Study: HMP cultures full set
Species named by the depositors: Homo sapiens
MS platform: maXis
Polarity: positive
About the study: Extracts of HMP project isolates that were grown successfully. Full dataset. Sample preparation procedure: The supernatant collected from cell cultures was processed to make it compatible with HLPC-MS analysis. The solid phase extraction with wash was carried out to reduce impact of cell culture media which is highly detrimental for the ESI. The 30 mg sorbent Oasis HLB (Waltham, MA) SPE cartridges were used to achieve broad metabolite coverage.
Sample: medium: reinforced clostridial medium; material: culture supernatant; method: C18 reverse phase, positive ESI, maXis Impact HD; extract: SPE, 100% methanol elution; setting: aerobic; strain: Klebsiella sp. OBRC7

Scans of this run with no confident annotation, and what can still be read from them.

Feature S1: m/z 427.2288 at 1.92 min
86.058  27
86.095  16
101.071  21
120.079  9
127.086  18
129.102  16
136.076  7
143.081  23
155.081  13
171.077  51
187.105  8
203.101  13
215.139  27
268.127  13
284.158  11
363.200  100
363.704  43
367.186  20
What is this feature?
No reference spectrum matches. No confident formula. Small ions: 136.076 C8H10NO+, 101.071 C4H9N2O+, 86.095 C5H12N+. Often a marker: 86.095 (leucine or isoleucine immonium); isomers are possible.

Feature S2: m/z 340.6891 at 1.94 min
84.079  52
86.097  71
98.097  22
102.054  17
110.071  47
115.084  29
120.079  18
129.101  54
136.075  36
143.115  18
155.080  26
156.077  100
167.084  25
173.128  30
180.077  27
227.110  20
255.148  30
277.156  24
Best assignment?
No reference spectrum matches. No confident formula. Small ions: 102.054 C4H8NO2+, 98.097 C6H12N+, 86.097 C5H12N+, 84.079 C5H10N+. Often a marker: 86.097 (leucine or isoleucine immonium), 84.079 (lysine or pipecolate immonium); isomers are possible.

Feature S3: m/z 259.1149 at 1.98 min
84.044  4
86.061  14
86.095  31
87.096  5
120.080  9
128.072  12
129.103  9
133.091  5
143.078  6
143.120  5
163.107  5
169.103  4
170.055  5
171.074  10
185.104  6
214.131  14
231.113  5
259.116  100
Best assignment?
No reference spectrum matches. No confident formula. Small ions: 163.107 C6H15N2O3+, 86.095 C5H12N+, 84.044 C4H6NO+. Often a marker: 86.095 (leucine or isoleucine immonium); isomers are possible.

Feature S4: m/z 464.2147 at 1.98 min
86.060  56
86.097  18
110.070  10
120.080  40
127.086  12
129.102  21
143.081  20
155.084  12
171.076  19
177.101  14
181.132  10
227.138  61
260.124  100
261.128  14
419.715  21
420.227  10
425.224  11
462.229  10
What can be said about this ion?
Ion C21H30N5O7+, likely [M+H]+ of C21H29N5O7; structure open. Likely class: Carboxylic acids and derivatives. Confidence 0.90.
Possible structures for C21H29N5O7 [M+H]+ (probability): CC(NC(=O)CNC(=O)C1CC(O)CN1C(=O)C(Cc1ccccc1)NC(=O)CN)C(=O)O (in silico), p=0.18 | none of these, p=0.82
Peak assignments: m/z 260.124 C10H18N3O5+ | m/z 227.138 C11H19N2O3+ | m/z 181.132 C10H17N2O+ | m/z 177.101 C10H13N2O+ | m/z 171.076 C7H11N2O3+ | m/z 143.081 C6H11N2O2+ | m/z 127.086 C6H11N2O+ | m/z 86.097 C5H12N+ | m/z 86.060 C4H8NO+

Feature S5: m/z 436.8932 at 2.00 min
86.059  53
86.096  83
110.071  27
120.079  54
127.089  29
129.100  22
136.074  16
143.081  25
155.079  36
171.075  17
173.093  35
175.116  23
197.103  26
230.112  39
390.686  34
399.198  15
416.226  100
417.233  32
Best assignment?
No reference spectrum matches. No confident formula. Small ions: 143.081 C6H11N2O2+, 86.096 C5H12N+, 86.059 C4H8NO+. Often a marker: 86.096 (leucine or isoleucine immonium); isomers are possible.

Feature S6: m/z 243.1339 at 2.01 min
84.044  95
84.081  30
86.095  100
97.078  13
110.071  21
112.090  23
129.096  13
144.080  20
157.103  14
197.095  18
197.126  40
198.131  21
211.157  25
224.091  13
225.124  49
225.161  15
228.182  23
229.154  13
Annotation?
Ion C11H19N2O4+, likely [M+H]+ of C11H18N2O4; structure open.

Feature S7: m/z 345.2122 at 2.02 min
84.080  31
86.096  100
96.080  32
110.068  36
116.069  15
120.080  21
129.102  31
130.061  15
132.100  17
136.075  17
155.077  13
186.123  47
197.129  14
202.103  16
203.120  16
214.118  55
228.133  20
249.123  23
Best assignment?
Ion C15H29N4O5+, likely [M+H]+ of C15H28N4O5; structure open. This scan alone may not settle the call. Confidence 0.91.
Peak assignments: m/z 249.123 C13H17N2O3+ | m/z 228.133 C10H18N3O3+ | m/z 214.118 C9H16N3O3+ | m/z 197.129 C10H17N2O2+ | m/z 186.123 C8H16N3O2+ | m/z 136.075 C8H10NO+ | m/z 130.061 C4H8N3O2+ | m/z 96.080 C6H10N+ | m/z 86.096 C5H12N+ | m/z 84.080 C5H10N+

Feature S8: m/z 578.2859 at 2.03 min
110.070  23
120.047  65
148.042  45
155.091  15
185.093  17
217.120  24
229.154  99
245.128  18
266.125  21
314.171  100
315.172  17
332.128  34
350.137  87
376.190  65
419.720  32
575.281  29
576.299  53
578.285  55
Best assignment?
Ion C24H44N5O9S+, likely [M+H]+ of C24H43N5O9S; structure open. Confidence 0.84.
Possible structures for C24H43N5O9S [M+H]+ (probability): CC(C)CC(NC(=O)C1CCCN1C(=O)C(CCS(C)=O)NC(=O)C(NC(=O)C(N)C(C)O)C(C)O)C(=O)O (in silico), p=0.07 | CCC(C)C(NC(=O)C1CCCN1C(=O)C(CCS(C)=O)NC(=O)C(NC(=O)C(N)C(C)O)C(C)O)C(=O)O (in silico), p=0.03 | none of these, p=0.90
Peak assignments: m/z 578.285 precursor | m/z 376.190 C16H30N3O5S+ | m/z 350.137 C13H24N3O6S+ | m/z 314.171 C14H24N3O5+ | m/z 245.128 C14H17N2O2+ | m/z 229.154 C11H21N2O3+ | m/z 185.093 C8H13N2O3+ | m/z 155.091 C6H11N4O+ | m/z 148.042 C5H10NO2S+ | m/z 120.047 C4H10NOS+ | m/z 110.070 C5H8N3+

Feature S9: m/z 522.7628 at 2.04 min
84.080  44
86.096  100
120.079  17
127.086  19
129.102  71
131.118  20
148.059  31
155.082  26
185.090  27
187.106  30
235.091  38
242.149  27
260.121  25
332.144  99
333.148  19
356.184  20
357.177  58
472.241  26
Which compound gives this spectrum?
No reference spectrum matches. No confident formula. Small ions: 86.096 C5H12N+, 84.080 C5H10N+. Often a marker: 86.096 (leucine or isoleucine immonium), 84.080 (lysine or pipecolate immonium); isomers are possible.

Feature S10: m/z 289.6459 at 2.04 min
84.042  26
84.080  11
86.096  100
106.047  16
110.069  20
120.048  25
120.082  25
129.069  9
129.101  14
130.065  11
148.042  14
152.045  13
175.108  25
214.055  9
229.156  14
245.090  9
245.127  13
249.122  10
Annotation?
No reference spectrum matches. No confident formula. Small ions: 86.096 C5H12N+, 84.080 C5H10N+. Often a marker: 86.096 (leucine or isoleucine immonium); isomers are possible.

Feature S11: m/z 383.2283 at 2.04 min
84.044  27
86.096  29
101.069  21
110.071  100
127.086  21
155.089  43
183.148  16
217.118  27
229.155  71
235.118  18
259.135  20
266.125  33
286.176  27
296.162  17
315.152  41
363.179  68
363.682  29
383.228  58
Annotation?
Ion C18H31N4O5+, likely [M+H]+ of C18H30N4O5; structure open. This scan alone may not settle the call. Confidence 0.92.
Possible structures for C18H30N4O5 [M+H]+ (probability): CC(C)CC(NC(=O)C1CCCN1C(=O)CNC(=O)C1CCCN1)C(=O)O (in silico), p=0.07 | CCC(C)C(NC(=O)C1CCCN1C(=O)CNC(=O)C1CCCN1)C(=O)O (in silico), p=0.07 | none of these, p=0.86
Peak assignments: m/z 383.228 precursor | m/z 286.176 C13H24N3O4+ | m/z 266.125 C13H18N2O4+• | m/z 235.118 C11H15N4O2+ | m/z 229.155 C11H21N2O3+ | m/z 217.118 C9H17N2O4+ | m/z 183.148 C10H19N2O+ | m/z 127.086 C6H11N2O+ | m/z 110.071 C5H8N3+ | m/z 86.096 C5H12N+ | m/z 84.044 C4H6NO+

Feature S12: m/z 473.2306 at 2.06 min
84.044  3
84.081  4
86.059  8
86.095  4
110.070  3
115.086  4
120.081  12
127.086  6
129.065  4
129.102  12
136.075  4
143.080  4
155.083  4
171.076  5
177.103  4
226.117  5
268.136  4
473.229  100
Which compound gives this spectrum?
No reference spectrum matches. No confident formula. Small ions: 129.065 C5H9N2O2+, 115.086 C5H11N2O+, 86.095 C5H12N+, 86.059 C4H8NO+, 84.081 C5H10N+, 84.044 C4H6NO+. Often a marker: 86.095 (leucine or isoleucine immonium), 84.081 (lysine or pipecolate immonium), 84.044 (glutamate or glutamine fragment); isomers are possible.

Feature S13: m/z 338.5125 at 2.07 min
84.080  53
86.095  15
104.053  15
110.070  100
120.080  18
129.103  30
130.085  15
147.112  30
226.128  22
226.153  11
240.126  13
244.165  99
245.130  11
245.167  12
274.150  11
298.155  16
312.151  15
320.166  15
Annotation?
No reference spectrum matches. No confident formula. Small ions: 86.095 C5H12N+, 84.080 C5H10N+. Often a marker: 86.095 (leucine or isoleucine immonium), 84.080 (lysine or pipecolate immonium); isomers are possible.

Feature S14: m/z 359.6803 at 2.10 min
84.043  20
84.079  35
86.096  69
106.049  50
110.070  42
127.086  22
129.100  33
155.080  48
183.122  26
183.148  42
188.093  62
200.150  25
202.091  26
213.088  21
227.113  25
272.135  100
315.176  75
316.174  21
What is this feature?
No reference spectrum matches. No confident formula. Small ions: 106.049 C3H8NO3+, 86.096 C5H12N+. Often a marker: 86.096 (leucine or isoleucine immonium); isomers are possible.

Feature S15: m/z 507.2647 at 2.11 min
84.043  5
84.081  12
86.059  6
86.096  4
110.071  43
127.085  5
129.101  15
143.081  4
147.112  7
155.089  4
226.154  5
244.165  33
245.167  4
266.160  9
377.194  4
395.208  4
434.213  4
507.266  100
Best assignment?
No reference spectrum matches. No confident formula. Small ions: 147.112 C6H15N2O2+, 143.081 C6H11N2O2+, 86.096 C5H12N+, 86.059 C4H8NO+, 84.081 C5H10N+. Often a marker: 84.081 (lysine or pipecolate immonium); isomers are possible.
